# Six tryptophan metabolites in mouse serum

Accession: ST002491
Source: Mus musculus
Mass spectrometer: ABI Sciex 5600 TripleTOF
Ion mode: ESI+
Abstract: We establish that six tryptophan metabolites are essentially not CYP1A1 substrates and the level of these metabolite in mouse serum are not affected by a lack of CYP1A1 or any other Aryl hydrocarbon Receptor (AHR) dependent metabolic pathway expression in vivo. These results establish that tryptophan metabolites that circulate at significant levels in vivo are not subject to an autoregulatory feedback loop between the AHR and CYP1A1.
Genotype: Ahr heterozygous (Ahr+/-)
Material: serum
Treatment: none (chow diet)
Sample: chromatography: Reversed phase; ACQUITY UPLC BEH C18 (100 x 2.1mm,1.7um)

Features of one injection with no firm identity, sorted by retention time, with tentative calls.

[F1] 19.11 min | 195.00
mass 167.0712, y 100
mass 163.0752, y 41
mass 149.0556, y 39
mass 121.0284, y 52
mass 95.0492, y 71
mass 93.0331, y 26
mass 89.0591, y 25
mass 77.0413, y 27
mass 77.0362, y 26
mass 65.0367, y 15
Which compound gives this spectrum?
Unknown.

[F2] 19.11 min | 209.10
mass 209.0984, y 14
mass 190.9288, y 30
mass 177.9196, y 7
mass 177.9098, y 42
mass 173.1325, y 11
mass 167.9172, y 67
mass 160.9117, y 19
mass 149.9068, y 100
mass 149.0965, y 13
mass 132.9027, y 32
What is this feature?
Reads as inorganic or metal-containing ion. Confidence 0.80.

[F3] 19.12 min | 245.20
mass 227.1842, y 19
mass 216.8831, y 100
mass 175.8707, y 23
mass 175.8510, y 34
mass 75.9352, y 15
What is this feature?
Reads as inorganic or metal-containing ion. This scan alone may not settle the call. Confidence 0.78.

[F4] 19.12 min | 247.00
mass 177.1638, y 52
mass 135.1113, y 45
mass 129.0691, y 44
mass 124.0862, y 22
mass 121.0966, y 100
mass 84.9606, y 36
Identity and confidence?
Reads as inorganic or metal-containing ion. This scan alone may not settle the call. Confidence 0.78.

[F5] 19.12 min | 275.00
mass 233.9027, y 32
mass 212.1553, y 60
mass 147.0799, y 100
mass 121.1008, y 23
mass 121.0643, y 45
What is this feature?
Reads as inorganic or metal-containing ion. This scan alone may not settle the call. Confidence 0.78.

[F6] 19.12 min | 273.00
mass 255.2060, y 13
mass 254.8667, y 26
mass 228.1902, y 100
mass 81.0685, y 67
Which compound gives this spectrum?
Reads as inorganic or metal-containing ion. This scan alone may not settle the call. Confidence 0.78.

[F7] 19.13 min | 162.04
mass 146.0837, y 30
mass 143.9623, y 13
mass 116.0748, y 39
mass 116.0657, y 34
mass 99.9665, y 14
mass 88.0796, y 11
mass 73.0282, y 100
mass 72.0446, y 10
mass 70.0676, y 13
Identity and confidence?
Low-mass fragments fit 73.0282 C3H5O2+, 72.0446 C3H6NO+.

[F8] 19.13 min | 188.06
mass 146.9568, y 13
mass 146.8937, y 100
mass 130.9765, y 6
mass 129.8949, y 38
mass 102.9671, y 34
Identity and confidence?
Reads as inorganic or metal-containing ion. This scan alone may not settle the call. Confidence 0.78.
